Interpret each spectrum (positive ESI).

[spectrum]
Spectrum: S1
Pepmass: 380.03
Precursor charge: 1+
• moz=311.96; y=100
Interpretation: Likely inorganic or metal-containing ion. A better scan would help confirm this. Confidence 0.78. RT = 44.1 min CE 35.

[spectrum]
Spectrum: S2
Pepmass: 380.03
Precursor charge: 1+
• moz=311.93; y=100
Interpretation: Likely inorganic or metal-containing ion. A better scan would help confirm this. Confidence 0.78. RT = 44.1 min CE 35.

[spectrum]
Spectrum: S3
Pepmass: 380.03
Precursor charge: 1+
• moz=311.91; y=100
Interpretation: Likely inorganic or metal-containing ion. A better scan would help confirm this. Confidence 0.78. RT = 44.1 min CE 35.

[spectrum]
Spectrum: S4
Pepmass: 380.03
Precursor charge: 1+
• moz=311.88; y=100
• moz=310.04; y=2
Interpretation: Likely inorganic or metal-containing ion. A better scan would help confirm this. Confidence 0.78. RT = 44.2 min CE 35.

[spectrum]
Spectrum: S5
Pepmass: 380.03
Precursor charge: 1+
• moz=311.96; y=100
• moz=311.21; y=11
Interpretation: Likely inorganic or metal-containing ion. Confidence 0.80. RT = 44.2 min CE 35.

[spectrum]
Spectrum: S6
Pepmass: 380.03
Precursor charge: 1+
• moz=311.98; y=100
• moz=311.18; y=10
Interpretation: Likely inorganic or metal-containing ion. A better scan would help confirm this. Confidence 0.78. RT = 44.2 min CE 35.

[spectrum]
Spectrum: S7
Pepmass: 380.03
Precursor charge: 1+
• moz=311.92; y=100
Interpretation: Likely inorganic or metal-containing ion. A better scan would help confirm this. Confidence 0.78. RT = 44.3 min CE 35.

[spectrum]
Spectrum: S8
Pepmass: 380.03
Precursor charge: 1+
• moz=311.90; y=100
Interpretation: Likely inorganic or metal-containing ion. A better scan would help confirm this. Confidence 0.78. RT = 44.3 min CE 35.

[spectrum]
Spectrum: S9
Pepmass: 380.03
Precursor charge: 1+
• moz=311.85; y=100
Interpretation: Likely inorganic or metal-containing ion. A better scan would help confirm this. Confidence 0.78. RT = 44.4 min CE 35.

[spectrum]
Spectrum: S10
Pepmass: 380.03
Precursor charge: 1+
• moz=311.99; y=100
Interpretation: Likely inorganic or metal-containing ion. A better scan would help confirm this. Confidence 0.78. RT = 44.4 min CE 35.

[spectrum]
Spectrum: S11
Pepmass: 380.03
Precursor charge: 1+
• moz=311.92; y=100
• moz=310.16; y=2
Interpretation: Likely inorganic or metal-containing ion. A better scan would help confirm this. Confidence 0.78. RT = 44.4 min CE 35.

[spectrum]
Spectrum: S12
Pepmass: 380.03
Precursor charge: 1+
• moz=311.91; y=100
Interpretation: Likely inorganic or metal-containing ion. A better scan would help confirm this. Confidence 0.78. RT = 44.4 min CE 35.

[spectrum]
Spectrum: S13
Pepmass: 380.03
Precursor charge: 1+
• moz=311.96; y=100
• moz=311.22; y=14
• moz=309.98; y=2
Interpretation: Likely inorganic or metal-containing ion. A better scan would help confirm this. Confidence 0.78. RT = 44.5 min CE 35.

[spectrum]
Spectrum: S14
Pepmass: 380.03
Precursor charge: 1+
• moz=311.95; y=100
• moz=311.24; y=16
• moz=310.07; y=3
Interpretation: Likely inorganic or metal-containing ion. Confidence 0.80. RT = 44.5 min CE 35.

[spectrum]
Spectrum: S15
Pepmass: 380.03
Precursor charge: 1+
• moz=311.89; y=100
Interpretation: Likely inorganic or metal-containing ion. A better scan would help confirm this. Confidence 0.78. RT = 44.5 min CE 35.

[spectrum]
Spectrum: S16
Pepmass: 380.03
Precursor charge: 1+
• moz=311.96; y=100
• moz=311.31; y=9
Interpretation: Likely inorganic or metal-containing ion. A better scan would help confirm this. Confidence 0.78. RT = 44.6 min CE 35.

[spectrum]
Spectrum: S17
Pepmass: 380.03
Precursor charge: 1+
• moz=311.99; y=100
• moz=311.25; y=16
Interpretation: Likely inorganic or metal-containing ion. A better scan would help confirm this. Confidence 0.78. RT = 44.6 min CE 35.

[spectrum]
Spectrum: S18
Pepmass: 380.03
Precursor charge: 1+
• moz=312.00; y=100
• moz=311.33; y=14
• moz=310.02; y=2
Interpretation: Likely inorganic or metal-containing ion. A better scan would help confirm this. Confidence 0.78. RT = 44.6 min CE 35.

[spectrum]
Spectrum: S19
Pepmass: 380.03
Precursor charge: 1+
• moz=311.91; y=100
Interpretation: Likely inorganic or metal-containing ion. A better scan would help confirm this. Confidence 0.78. RT = 44.6 min CE 35.

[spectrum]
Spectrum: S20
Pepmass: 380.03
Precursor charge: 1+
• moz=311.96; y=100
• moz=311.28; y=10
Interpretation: Likely inorganic or metal-containing ion. A better scan would help confirm this. Confidence 0.78. RT = 44.7 min CE 35.

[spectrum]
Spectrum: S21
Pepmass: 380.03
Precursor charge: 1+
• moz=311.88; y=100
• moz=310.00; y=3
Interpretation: Likely inorganic or metal-containing ion. A better scan would help confirm this. Confidence 0.78. RT = 46.3 min CE 35.

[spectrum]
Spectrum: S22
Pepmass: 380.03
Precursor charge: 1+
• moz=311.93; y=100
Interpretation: Likely inorganic or metal-containing ion. A better scan would help confirm this. Confidence 0.78. RT = 46.3 min CE 35.

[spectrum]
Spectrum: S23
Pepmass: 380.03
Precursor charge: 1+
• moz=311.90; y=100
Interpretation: Likely inorganic or metal-containing ion. A better scan would help confirm this. Confidence 0.78. RT = 46.3 min CE 35.

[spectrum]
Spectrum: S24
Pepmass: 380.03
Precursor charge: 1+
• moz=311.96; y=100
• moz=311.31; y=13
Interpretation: Likely inorganic or metal-containing ion. A better scan would help confirm this. Confidence 0.78. RT = 46.4 min CE 35.

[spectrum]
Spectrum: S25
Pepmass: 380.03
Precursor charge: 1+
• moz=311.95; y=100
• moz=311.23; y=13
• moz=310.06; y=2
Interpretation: Likely inorganic or metal-containing ion. Confidence 0.80. RT = 46.4 min CE 35.

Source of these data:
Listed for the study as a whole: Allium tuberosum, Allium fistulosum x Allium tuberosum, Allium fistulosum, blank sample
Acquired on: LTQ-FT (Thermo Fisher Scientific)
Run details: organism: Allium tuberosum; tissue: leaf; cultivar: Kinumidori
Project: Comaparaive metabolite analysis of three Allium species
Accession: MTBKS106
